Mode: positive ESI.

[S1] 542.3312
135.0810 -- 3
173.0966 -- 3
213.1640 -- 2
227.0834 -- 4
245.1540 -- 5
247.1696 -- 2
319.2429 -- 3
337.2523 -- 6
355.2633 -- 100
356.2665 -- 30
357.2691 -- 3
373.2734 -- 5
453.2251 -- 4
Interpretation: The ion is C28H48NO9+. Another ion of the same compound would help confirm this. Some main peaks are unassigned, so the spectrum may be mixed. It comes off at 541 s.

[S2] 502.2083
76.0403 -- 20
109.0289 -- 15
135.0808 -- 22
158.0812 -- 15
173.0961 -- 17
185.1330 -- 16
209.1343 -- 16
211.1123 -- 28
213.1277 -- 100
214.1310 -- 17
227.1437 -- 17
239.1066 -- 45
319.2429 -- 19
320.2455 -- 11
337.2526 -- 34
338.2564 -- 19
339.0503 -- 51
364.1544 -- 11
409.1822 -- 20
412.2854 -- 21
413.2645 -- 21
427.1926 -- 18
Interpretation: C26H32NO9+; most likely C26H31NO9 as [M+H]+. No structure assigned. A better scan would help confirm this. It comes off at 542 s.
Peaks:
- m/z 76.0403 C2H6NO2+
- m/z 109.0289 C6H5O2+
- m/z 135.0808 C9H11O+
- m/z 158.0812 C7H12NO3+
- m/z 173.0961 C12H13O+
- m/z 185.1330 C14H17+
- m/z 211.1123 C15H15O+
- m/z 213.1277 C15H17O+
- m/z 227.1437 C16H19O+
- m/z 239.1066 C16H15O2+
- m/z 364.1544 C22H22NO4+

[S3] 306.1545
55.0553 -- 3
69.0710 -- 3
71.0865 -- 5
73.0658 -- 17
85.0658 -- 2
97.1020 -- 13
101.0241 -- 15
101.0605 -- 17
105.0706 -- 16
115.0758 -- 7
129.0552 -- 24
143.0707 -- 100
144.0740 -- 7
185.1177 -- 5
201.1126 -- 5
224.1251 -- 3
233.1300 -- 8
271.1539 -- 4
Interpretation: C13H24NO7+; most likely C13H20O7 as [M+NH4]+. No structure assigned. It comes off at 542 s.
Peaks:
- m/z 71.0865 C5H11+
- m/z 73.0658 C4H9O+
- m/z 97.1020 C7H13+
- m/z 101.0241 C4H5O3+
- m/z 101.0605 C5H9O2+
- m/z 105.0706 C8H9+
- m/z 115.0758 C6H11O2+
- m/z 129.0552 C6H9O3+
- m/z 185.1177 C10H17O3+
- m/z 201.1126 C10H17O4+

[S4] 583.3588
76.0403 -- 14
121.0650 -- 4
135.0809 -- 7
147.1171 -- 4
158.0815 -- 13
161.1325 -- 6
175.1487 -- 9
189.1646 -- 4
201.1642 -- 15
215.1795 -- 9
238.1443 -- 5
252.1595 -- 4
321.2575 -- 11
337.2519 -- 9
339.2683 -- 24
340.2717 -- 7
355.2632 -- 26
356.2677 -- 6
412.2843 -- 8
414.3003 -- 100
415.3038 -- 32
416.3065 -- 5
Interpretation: Small ions: 161.1325 C12H17+, 158.0815 C7H12NO3+, 135.0809 C9H11O+. Formula: undetermined. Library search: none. It comes off at 535 s.

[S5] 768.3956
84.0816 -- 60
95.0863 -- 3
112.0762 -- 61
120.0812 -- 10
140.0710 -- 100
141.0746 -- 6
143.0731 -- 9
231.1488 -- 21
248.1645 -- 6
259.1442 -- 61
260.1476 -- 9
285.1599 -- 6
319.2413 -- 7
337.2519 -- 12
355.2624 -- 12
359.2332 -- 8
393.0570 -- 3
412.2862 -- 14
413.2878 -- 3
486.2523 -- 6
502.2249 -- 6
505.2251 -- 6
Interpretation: Small ions: 140.0710 C7H10NO2+, 120.0812 C8H10N+, 112.0762 C6H10NO+, 84.0816 C5H10N+. Formula: undetermined. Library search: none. It comes off at 543 s.

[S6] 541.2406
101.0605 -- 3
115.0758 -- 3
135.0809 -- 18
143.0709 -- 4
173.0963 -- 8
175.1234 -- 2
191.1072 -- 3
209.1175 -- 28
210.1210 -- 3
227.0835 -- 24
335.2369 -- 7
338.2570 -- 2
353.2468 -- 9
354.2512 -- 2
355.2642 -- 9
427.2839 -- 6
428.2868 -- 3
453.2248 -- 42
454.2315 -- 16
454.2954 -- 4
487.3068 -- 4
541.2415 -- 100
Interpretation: C28H38NaO9+; most likely C28H38O9 as [M+Na]+. No structure assigned. It comes off at 533 s.
Peaks:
- m/z 101.0605 C5H9O2+
- m/z 115.0758 C6H11O2+
- m/z 135.0809 C9H11O+
- m/z 173.0963 C12H13O+
- m/z 191.1072 C12H15O2+
- m/z 209.1175 C12H17O3+
- m/z 353.2468 C22H34NaO2+
- m/z 355.2642 C24H35O2+
- m/z 453.2248 C25H34NaO6+ (loss of C3H4O3)
- m/z 541.2415 precursor

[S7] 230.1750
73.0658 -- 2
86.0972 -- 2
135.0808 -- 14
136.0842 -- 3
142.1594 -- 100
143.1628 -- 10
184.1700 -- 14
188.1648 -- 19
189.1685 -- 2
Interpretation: Likely 2-acetamidodecanoic acid, CCCCCCCCC(NC(C)=O)C(=O)O (C12H23NO3, [M+H]+). Likely class: Carboxylic acids and derivatives. It comes off at 529 s.
Structure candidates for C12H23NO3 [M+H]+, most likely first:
- 0.73 2-acetamidodecanoic acid, CCCCCCCCC(NC(C)=O)C(=O)O
- 0.27 something else
Peaks:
- m/z 135.0808 C9H11O+ (loss of C3H13NO2)
- m/z 142.1594 C9H20N+ (loss of C3H4O3)
- m/z 184.1700 C11H22NO+ (loss of CH2O2)
- m/z 188.1648 C10H22NO2+ (loss of C2H2O)

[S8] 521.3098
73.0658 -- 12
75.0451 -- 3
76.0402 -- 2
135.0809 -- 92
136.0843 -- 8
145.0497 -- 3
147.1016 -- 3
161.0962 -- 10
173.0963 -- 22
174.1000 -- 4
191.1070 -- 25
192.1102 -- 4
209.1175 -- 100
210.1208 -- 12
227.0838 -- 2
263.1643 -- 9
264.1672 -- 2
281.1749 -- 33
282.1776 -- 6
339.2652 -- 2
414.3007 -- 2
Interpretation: Best ion formula, uncertain: C29H45O8+. Likely class: Benzene and substituted derivatives. It comes off at 540 s.
Peaks:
- m/z 73.0658 C4H9O+
- m/z 135.0809 C9H11O+
- m/z 161.0962 C11H13O+
- m/z 173.0963 C12H13O+
- m/z 191.1070 C12H15O2+
- m/z 209.1175 C12H17O3+
- m/z 263.1643 C16H23O3+
- m/z 281.1749 C16H25O4+

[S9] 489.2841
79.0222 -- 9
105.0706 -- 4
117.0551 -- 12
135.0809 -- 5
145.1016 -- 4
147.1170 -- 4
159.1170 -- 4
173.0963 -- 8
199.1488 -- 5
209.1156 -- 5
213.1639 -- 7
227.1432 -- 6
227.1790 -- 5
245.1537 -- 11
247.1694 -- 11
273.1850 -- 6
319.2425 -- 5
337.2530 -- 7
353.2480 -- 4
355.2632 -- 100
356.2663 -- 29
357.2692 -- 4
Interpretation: Best ion formula, uncertain: C28H41O7+. It comes off at 542 s.
Peaks:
- m/z 105.0706 C8H9+
- m/z 117.0551 C5H9O3+
- m/z 135.0809 C9H11O+
- m/z 145.1016 C11H13+
- m/z 159.1170 C12H15+
- m/z 173.0963 C12H13O+
- m/z 199.1488 C15H19+
- m/z 213.1639 C16H21+
- m/z 227.1432 C16H19O+
- m/z 245.1537 C16H21O2+
- m/z 247.1694 C16H23O2+
- m/z 273.1850 C18H25O2+
- m/z 319.2425 C24H31+
- m/z 337.2530 C24H33O+
- m/z 353.2480 C24H33O2+
- m/z 355.2632 C24H35O2+

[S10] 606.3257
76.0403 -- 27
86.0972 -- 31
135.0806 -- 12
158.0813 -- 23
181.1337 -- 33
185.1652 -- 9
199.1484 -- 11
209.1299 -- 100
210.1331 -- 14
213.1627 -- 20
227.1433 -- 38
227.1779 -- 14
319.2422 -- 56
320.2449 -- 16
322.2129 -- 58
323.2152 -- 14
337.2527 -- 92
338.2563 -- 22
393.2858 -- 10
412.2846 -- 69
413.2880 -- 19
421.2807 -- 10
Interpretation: C32H48NO10+; most likely C32H51NO12 as [M+H-2H2O]+. No structure assigned. It comes off at 539 s.
Peaks:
- m/z 76.0403 C2H6NO2+
- m/z 86.0972 C5H12N+
- m/z 135.0806 C9H11O+
- m/z 158.0813 C7H12NO3+
- m/z 199.1484 C15H19+
- m/z 227.1433 C16H19O+
- m/z 319.2422 C24H31+
- m/z 337.2527 C24H33O+
- m/z 393.2858 C20H41O7+
- m/z 412.2846 C26H38NO3+
- m/z 421.2807 C21H41O8+

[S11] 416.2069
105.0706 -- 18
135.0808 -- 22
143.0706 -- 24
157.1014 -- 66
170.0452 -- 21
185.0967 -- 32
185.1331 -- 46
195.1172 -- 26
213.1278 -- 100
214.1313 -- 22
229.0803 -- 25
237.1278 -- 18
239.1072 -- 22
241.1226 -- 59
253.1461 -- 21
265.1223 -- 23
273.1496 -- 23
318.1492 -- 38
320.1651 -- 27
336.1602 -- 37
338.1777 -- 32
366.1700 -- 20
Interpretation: C23H30NO6+; most likely C23H29NO6 as [M+H]+. No structure assigned. A better scan would help confirm this. It comes off at 530 s.
Structure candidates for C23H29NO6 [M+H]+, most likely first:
- 0.34 CC=C(C=C(C)C=C(C)C=CC=C(C)C(=O)C1C(=O)NC2(O)CCOC12)C(=O)OC
- 0.03 CC=C(C=C(C)C=CC=CC=C(C)C(=O)C1C(=O)NC2(OC)CCOC12)C(=O)OC
- 0.63 something else
Peaks:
- m/z 105.0706 C8H9+
- m/z 135.0808 C9H11O+
- m/z 157.1014 C12H13+
- m/z 170.0452 C7H8NO4+
- m/z 185.0967 C13H13O+
- m/z 185.1331 C14H17+
- m/z 195.1172 C15H15+
- m/z 213.1278 C15H17O+
- m/z 237.1278 C17H17O+
- m/z 239.1072 C16H15O2+
- m/z 241.1226 C16H17O2+
- m/z 253.1461 C17H19NO+•
- m/z 265.1223 C18H17O2+
- m/z 273.1496 C17H21O3+
- m/z 318.1492 C21H20NO2+ (loss of C2H10O4)
- m/z 320.1651 C21H22NO2+ (loss of C2H8O4)
- m/z 336.1602 C21H22NO3+ (loss of C2H8O3)
- m/z 366.1700 C22H24NO4+ (loss of CH6O2)

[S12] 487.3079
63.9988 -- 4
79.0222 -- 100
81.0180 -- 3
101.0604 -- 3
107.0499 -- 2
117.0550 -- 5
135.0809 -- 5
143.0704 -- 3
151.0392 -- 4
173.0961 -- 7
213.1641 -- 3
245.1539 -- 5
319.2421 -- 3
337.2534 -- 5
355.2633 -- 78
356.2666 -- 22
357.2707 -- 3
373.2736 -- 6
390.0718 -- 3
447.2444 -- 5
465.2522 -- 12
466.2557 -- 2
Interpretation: Formula candidates: C26H47O6S+ (score 0.21, explains 73%). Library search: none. It comes off at 538 s.

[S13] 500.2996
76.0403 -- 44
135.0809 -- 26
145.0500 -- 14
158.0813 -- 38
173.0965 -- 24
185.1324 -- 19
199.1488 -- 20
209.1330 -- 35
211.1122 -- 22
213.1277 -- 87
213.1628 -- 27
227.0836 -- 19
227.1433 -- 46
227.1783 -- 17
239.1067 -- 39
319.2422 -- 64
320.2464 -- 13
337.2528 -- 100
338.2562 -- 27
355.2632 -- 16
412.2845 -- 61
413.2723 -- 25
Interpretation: Formula candidates: C29H42NO6+ (score 0.72, explains 83%). Assuming C29H42NO6+: fragment formulas: 412.2845 C26H38NO3+, 355.2632 C24H35O2+, 337.2528 C24H33O+, 319.2422 C24H31+, 239.1067 C16H15O2+, 227.1433 C16H19O+, 213.1277 C15H17O+, 211.1122 C15H15O+, 209.1330 C16H17+, 199.1488 C15H19+, 185.1324 C14H17+, 173.0965 C12H13O+, 158.0813 C7H12NO3+, 145.0500 C6H9O4+, 135.0809 C9H11O+, 76.0403 C2H6NO2+. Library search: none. It comes off at 542 s.

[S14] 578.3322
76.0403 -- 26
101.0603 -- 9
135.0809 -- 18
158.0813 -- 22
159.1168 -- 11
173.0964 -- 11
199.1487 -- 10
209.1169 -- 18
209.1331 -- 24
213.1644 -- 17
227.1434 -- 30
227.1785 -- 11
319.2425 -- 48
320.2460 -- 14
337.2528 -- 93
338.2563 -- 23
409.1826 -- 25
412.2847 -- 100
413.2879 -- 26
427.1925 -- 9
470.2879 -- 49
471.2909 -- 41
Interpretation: Small ions: 159.1168 C12H15+, 135.0809 C9H11O+, 101.0603 C5H9O2+. Formula: undetermined. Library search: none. It comes off at 543 s.

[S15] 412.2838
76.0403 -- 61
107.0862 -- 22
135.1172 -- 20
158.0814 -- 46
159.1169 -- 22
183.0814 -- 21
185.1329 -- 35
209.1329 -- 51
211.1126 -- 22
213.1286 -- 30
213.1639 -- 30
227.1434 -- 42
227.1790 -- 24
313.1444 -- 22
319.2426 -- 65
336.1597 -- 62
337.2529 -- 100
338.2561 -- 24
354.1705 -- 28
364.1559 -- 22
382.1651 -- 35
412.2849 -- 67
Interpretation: Best ion formula, uncertain: C26H38NO3+. Another ion of the same compound would help confirm this. It comes off at 537 s.
Peaks:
- m/z 76.0403 C2H6NO2+
- m/z 107.0862 C8H11+
- m/z 135.1172 C10H15+
- m/z 158.0814 C7H12NO3+
- m/z 159.1169 C12H15+
- m/z 183.0814 C13H11O+
- m/z 185.1329 C14H17+
- m/z 209.1329 C16H17+
- m/z 211.1126 C15H15O+
- m/z 213.1286 C15H17O+
- m/z 213.1639 C16H21+
- m/z 227.1434 C16H19O+
- m/z 319.2426 C24H31+ (loss of C2H7NO3)
- m/z 337.2529 C24H33O+ (loss of C2H5NO2)
- m/z 412.2849 precursor

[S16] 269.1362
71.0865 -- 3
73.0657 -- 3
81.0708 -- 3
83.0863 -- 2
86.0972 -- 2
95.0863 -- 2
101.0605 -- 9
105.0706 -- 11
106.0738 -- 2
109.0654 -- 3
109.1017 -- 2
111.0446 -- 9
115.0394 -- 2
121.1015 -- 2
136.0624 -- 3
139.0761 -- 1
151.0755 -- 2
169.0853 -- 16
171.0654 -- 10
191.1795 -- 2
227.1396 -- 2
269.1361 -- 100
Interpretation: Small ions: 136.0624 C5H6N5+, 115.0394 C5H7O3+, 109.1017 C8H13+, 105.0706 C8H9+, 101.0605 C5H9O2+, 95.0863 C7H11+, 86.0972 C5H12N+, 83.0863 C6H11+, 81.0708 C6H9+, 73.0657 C4H9O+. Formula: undetermined. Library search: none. It comes off at 533 s.

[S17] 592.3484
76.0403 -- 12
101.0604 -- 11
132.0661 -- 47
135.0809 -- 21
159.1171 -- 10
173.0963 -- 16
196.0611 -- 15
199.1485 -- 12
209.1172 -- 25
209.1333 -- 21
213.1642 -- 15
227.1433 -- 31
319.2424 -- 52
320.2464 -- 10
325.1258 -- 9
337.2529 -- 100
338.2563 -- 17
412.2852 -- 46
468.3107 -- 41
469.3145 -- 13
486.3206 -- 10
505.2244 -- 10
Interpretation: Neutral losses: C6H12O6 to 412.2852. Formula candidates: C32H50NO9+ (score 0.70, explains 93%). Assuming C32H50NO9+: peaks explained: 468.3107 C29H42NO4+, 412.2852 C26H38NO3+, 337.2529 C24H33O+, 319.2424 C24H31+, 227.1433 C16H19O+, 213.1642 C16H21+, 209.1333 C16H17+, 209.1172 C12H17O3+, 199.1485 C15H19+, 196.0611 C9H10NO4+, 173.0963 C12H13O+, 159.1171 C12H15+, 135.0809 C9H11O+, 101.0604 C5H9O2+. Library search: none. It comes off at 533 s.

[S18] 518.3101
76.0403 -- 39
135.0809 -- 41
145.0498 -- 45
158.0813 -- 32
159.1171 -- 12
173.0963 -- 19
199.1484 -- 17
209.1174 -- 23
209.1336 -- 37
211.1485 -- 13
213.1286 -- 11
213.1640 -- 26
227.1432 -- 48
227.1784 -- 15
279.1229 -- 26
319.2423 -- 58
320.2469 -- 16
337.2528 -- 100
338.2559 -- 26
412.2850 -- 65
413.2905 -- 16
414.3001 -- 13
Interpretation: Formula candidates: C29H44NO7+ (score 0.59, explains 87%). Assuming C29H44NO7+: peaks explained: 414.3001 C26H40NO3+, 412.2850 C26H38NO3+, 337.2528 C24H33O+, 319.2423 C24H31+, 279.1229 C15H19O5+, 227.1432 C16H19O+, 213.1640 C16H21+, 213.1286 C15H17O+, 211.1485 C16H19+, 209.1336 C16H17+, 209.1174 C12H17O3+, 199.1484 C15H19+, 173.0963 C12H13O+, 159.1171 C12H15+, 158.0813 C7H12NO3+, 145.0498 C6H9O4+, 135.0809 C9H11O+. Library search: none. It comes off at 538 s.

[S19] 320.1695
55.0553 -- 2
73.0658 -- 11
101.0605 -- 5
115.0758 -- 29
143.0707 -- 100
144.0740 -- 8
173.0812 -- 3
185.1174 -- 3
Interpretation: C14H26NO7+; most likely C14H22O7 as [M+NH4]+. No structure assigned. It comes off at 537 s.
Peaks:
- m/z 73.0658 C4H9O+
- m/z 101.0605 C5H9O2+
- m/z 115.0758 C6H11O2+

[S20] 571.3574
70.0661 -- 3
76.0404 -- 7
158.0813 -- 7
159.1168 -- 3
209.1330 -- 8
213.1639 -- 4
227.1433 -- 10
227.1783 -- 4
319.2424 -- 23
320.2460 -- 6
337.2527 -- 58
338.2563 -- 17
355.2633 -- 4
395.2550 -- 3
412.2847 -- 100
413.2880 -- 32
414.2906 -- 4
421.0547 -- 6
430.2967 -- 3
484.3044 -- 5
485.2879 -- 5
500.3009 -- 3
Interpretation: Best ion formula, uncertain: C29H51N2O9+. It comes off at 540 s.

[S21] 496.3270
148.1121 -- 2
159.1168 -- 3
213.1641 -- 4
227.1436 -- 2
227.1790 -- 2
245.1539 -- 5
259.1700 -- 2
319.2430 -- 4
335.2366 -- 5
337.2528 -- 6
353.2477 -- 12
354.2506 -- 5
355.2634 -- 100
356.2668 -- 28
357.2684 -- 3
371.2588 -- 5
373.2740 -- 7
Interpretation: [M+NH4]+ of C27H42O7; a weak lead is CC(=O)C(=O)OC1CCC2(C)C(C1)CC(O)C1C2CC(O)C2(C)C(C(C)CCC(=O)O)CCC12 or something close to it. It comes off at 530 s.
Structure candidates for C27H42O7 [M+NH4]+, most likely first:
- 0.23 CC(=O)C(=O)OC1CCC2(C)C(C1)CC(O)C1C2CC(O)C2(C)C(C(C)CCC(=O)O)CCC12
- 0.03 COC(=O)CCC(C)C1CCC2C3C(OC=O)CC4CC(O)CCC4(C)C3CC(OC=O)C12C
- 0.74 something else
Peaks:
- m/z 245.1539 C16H21O2+
- m/z 319.2430 C24H31+
- m/z 335.2366 C24H31O+
- m/z 337.2528 C24H33O+
- m/z 353.2477 C24H33O2+
- m/z 355.2634 C24H35O2+
- m/z 371.2588 C24H35O3+
- m/z 373.2740 C24H37O3+

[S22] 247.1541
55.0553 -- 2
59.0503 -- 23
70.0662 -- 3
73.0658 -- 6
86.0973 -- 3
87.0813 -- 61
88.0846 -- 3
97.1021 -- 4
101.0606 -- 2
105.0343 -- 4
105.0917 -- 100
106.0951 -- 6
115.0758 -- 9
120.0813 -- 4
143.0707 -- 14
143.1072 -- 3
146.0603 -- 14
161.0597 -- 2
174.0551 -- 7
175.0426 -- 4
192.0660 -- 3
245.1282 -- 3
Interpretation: C12H23O5+; most likely C12H22O5 as [M+H]+. No structure assigned. It comes off at 534 s.
Peaks:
- m/z 59.0503 C3H7O+
- m/z 73.0658 C4H9O+
- m/z 87.0813 C5H11O+
- m/z 105.0917 C5H13O2+
- m/z 115.0758 C6H11O2+

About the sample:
Species: Fusarium fujikuroi
Instrument: Q Exactive
Medium: high-nitrogen ICI medium (60 mM NH4NO3)
Material: culture extract
Treatment: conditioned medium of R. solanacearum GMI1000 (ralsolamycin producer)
Project: Fusarium
Tags: Co-Culture 10% ICI 100% ICI
